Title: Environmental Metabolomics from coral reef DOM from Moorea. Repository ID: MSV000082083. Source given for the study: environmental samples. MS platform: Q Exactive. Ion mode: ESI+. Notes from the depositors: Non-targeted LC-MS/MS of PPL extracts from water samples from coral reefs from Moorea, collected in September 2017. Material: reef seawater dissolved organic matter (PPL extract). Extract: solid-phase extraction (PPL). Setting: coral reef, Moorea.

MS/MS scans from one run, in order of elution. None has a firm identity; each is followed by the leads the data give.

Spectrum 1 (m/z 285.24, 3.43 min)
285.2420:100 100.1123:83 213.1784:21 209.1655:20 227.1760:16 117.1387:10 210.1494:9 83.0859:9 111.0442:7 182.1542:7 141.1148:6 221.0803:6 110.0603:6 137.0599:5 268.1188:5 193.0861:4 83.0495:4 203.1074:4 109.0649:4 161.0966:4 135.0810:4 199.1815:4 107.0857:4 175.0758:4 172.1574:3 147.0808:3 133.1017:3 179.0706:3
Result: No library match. No confident formula. By mass alone: 83.0859 C6H11+.

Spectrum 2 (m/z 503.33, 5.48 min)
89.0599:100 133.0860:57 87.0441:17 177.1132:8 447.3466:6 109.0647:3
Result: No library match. No confident formula. By mass alone: 133.0860 C6H13O3+, 89.0599 C4H9O2+, 87.0441 C4H7O2+. Possible markers: 133.0860 (polyethylene glycol unit), 89.0599 (polyethylene glycol unit).

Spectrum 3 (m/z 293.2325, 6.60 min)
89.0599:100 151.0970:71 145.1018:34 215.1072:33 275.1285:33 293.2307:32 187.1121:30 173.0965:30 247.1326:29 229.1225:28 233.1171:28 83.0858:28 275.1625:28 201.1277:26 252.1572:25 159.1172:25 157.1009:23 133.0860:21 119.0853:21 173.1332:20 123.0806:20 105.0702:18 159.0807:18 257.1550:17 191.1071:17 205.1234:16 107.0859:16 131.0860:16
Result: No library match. No confident formula. By mass alone: 151.0970 C6H15O4+, 133.0860 C6H13O3+, 89.0599 C4H9O2+, 83.0858 C6H11+. Possible markers: 133.0860 (polyethylene glycol unit), 89.0599 (polyethylene glycol unit).

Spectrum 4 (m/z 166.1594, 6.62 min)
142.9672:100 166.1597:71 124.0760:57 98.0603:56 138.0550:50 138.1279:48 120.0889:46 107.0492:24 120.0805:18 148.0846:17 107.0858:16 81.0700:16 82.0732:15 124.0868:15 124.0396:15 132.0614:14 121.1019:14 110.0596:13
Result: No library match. No confident formula. By mass alone: 138.1279 C9H16N+, 121.1019 C9H13+, 107.0858 C8H11+, 81.0700 C6H9+.

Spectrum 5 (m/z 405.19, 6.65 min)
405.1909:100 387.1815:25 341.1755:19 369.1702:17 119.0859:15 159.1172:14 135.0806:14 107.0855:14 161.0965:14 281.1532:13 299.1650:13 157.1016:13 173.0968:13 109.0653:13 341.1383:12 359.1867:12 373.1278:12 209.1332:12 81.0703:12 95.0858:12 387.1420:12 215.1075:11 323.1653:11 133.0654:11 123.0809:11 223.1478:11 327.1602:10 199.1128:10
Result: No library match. No confident formula. By mass alone: 159.1172 C12H15+, 157.1016 C12H13+, 135.0806 C9H11O+, 123.0809 C8H11O+, 119.0859 C9H11+, 109.0653 C7H9O+, 107.0855 C8H11+, 95.0858 C7H11+, 81.0703 C6H9+.

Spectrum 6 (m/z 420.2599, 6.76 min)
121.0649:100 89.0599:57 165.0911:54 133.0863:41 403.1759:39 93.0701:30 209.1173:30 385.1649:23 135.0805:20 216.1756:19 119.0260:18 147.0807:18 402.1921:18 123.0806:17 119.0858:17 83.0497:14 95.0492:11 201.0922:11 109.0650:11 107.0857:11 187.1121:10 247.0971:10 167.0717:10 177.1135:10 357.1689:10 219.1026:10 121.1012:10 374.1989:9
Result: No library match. No confident formula. By mass alone: 135.0805 C9H11O+, 133.0863 C6H13O3+, 123.0806 C8H11O+, 121.1012 C9H13+, 121.0649 C8H9O+, 119.0858 C9H11+, 109.0650 C7H9O+, 107.0857 C8H11+, 95.0492 C6H7O+, 93.0701 C7H9+, 89.0599 C4H9O2+, 83.0497 C5H7O+. Possible markers: 133.0863 (polyethylene glycol unit), 89.0599 (polyethylene glycol unit).

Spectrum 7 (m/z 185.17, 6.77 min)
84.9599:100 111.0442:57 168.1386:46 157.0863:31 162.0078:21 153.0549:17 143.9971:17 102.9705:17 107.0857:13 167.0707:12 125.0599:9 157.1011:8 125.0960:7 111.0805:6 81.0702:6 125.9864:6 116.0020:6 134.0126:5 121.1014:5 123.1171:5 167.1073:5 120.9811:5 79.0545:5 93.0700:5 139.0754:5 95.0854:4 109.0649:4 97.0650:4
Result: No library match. No confident formula.

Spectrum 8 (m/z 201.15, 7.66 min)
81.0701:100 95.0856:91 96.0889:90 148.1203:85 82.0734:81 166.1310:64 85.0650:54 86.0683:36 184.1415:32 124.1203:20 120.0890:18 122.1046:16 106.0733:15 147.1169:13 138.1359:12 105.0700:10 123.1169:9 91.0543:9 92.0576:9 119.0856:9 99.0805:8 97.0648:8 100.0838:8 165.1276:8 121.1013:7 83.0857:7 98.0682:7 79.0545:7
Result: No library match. No confident formula. By mass alone: 147.1169 C11H15+, 123.1169 C9H15+, 99.0805 C6H11O+, 97.0648 C6H9O+, 95.0856 C7H11+, 85.0650 C5H9O+, 83.0857 C6H11+, 81.0701 C6H9+.

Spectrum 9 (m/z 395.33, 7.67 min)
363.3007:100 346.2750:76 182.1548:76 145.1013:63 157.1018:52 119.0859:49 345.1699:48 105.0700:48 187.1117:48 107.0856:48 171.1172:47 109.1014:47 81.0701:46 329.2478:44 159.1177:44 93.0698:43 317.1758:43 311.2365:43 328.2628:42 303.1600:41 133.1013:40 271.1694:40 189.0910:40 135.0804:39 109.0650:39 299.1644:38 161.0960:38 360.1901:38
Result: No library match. No confident formula. By mass alone: 171.1172 C13H15+, 157.1018 C12H13+, 145.1013 C11H13+, 135.0804 C9H11O+, 133.1013 C10H13+, 119.0859 C9H11+, 109.1014 C8H13+, 109.0650 C7H9O+, 107.0856 C8H11+, 105.0700 C8H9+, 93.0698 C7H9+, 81.0701 C6H9+.

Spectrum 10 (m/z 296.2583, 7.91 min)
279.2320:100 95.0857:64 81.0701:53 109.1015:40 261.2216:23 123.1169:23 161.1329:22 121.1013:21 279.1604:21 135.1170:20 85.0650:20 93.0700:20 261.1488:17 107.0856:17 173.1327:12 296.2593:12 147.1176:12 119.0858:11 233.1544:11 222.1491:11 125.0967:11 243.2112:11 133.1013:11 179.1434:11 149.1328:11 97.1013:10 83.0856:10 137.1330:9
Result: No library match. No confident formula. By mass alone: 149.1328 C11H17+, 137.1330 C10H17+, 135.1170 C10H15+, 125.0967 C8H13O+, 123.1169 C9H15+, 121.1013 C9H13+, 109.1015 C8H13+, 107.0856 C8H11+, 97.1013 C7H13+, 95.0857 C7H11+, 93.0700 C7H9+, 85.0650 C5H9O+, 83.0856 C6H11+, 81.0701 C6H9+.

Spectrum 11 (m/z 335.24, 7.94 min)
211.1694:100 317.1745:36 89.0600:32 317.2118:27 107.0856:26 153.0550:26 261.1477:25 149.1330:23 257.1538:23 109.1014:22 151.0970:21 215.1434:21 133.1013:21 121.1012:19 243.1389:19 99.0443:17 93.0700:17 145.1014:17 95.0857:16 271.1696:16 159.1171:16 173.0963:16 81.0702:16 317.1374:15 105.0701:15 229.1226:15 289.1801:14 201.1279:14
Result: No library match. No confident formula. By mass alone: 159.1171 C12H15+, 149.1330 C11H17+, 145.1014 C11H13+, 133.1013 C10H13+, 121.1012 C9H13+, 109.1014 C8H13+, 107.0856 C8H11+, 105.0701 C8H9+, 99.0443 C5H7O2+, 95.0857 C7H11+, 93.0700 C7H9+, 89.0600 C4H9O2+, 81.0702 C6H9+. Possible markers: 89.0600 (polyethylene glycol unit).

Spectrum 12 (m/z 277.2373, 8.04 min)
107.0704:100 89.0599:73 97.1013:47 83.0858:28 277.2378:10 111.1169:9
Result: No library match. No confident formula. By mass alone: 107.0704 C4H11O3+, 89.0599 C4H9O2+. Possible markers: 89.0599 (polyethylene glycol unit).

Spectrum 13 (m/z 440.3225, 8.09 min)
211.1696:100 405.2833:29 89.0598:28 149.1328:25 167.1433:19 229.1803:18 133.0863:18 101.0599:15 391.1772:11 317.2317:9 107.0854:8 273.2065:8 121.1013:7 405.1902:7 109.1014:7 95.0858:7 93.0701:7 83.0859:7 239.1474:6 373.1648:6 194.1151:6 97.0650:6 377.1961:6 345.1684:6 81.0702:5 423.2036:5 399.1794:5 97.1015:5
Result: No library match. No confident formula. By mass alone: 167.1433 C11H19O+, 149.1328 C11H17+, 133.0863 C6H13O3+, 121.1013 C9H13+, 109.1014 C8H13+, 107.0854 C8H11+, 101.0599 C5H9O2+, 97.0650 C6H9O+, 95.0858 C7H11+, 93.0701 C7H9+, 89.0598 C4H9O2+, 83.0859 C6H11+, 81.0702 C6H9+. Possible markers: 133.0863 (polyethylene glycol unit), 89.0598 (polyethylene glycol unit).

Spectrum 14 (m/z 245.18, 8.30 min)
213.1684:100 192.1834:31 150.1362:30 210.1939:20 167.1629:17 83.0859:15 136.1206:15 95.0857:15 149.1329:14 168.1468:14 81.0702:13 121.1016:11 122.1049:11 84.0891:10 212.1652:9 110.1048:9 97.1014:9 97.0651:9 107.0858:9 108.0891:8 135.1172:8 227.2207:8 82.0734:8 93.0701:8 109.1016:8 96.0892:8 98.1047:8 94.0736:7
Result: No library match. No confident formula. By mass alone: 109.1016 C8H13+, 97.1014 C7H13+, 95.0857 C7H11+, 83.0859 C6H11+, 81.0702 C6H9+.

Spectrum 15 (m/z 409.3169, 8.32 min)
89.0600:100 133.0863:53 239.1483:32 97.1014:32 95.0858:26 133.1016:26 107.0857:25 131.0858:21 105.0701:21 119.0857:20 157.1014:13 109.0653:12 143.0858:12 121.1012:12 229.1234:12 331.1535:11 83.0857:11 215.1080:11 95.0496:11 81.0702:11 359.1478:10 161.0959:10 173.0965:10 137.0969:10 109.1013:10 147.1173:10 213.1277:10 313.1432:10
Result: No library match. No confident formula. By mass alone: 157.1014 C12H13+, 147.1173 C11H15+, 143.0858 C11H11+, 133.1016 C10H13+, 133.0863 C6H13O3+, 131.0858 C10H11+, 121.1012 C9H13+, 119.0857 C9H11+, 109.1013 C8H13+, 109.0653 C7H9O+, 107.0857 C8H11+, 105.0701 C8H9+, 97.1014 C7H13+, 95.0858 C7H11+, 95.0496 C6H7O+, 89.0600 C4H9O2+, 83.0857 C6H11+, 81.0702 C6H9+. Possible markers: 133.0863 (polyethylene glycol unit), 89.0600 (polyethylene glycol unit).

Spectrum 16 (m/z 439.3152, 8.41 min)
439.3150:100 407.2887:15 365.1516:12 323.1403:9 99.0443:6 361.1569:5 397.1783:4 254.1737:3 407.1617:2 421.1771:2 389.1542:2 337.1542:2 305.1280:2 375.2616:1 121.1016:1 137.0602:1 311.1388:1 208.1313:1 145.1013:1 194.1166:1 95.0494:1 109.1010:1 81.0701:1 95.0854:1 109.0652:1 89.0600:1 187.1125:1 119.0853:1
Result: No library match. No confident formula. By mass alone: 145.1013 C11H13+, 137.0602 C8H9O2+, 121.1016 C9H13+, 109.1010 C8H13+, 109.0652 C7H9O+, 99.0443 C5H7O2+, 95.0854 C7H11+, 95.0494 C6H7O+, 81.0701 C6H9+.

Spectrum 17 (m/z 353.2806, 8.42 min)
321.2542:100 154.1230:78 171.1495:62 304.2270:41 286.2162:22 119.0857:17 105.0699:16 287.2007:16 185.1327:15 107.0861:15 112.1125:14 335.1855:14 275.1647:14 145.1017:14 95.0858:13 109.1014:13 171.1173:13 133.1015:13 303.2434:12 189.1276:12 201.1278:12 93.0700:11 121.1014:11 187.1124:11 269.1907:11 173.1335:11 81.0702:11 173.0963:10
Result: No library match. No confident formula. By mass alone: 171.1495 C9H19N2O+, 154.1230 C9H16NO+, 145.1017 C11H13+, 133.1015 C10H13+, 121.1014 C9H13+, 119.0857 C9H11+, 112.1125 C7H14N+, 109.1014 C8H13+, 107.0861 C8H11+, 105.0699 C8H9+, 95.0858 C7H11+, 93.0700 C7H9+, 81.0702 C6H9+.

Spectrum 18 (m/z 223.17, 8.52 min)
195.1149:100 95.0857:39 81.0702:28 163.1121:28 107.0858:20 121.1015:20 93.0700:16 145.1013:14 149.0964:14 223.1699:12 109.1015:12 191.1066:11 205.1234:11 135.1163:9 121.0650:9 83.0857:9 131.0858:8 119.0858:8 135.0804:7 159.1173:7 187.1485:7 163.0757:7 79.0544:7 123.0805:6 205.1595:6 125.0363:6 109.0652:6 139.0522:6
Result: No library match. No confident formula. By mass alone: 163.1121 C11H15O+, 149.0964 C10H13O+, 135.0804 C9H11O+, 123.0805 C8H11O+, 121.1015 C9H13+, 121.0650 C8H9O+, 119.0858 C9H11+, 109.1015 C8H13+, 109.0652 C7H9O+, 107.0858 C8H11+, 95.0857 C7H11+, 93.0700 C7H9+, 83.0857 C6H11+, 81.0702 C6H9+, 79.0544 C6H7+.

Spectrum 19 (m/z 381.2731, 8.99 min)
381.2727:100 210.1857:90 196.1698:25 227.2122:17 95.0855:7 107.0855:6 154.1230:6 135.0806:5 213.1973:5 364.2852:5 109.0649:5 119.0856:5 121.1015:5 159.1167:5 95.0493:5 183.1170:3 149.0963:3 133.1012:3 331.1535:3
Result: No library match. No confident formula. By mass alone: 159.1167 C12H15+, 154.1230 C9H16NO+, 135.0806 C9H11O+, 121.1015 C9H13+, 119.0856 C9H11+, 109.0649 C7H9O+, 107.0855 C8H11+, 95.0855 C7H11+, 95.0493 C6H7O+.
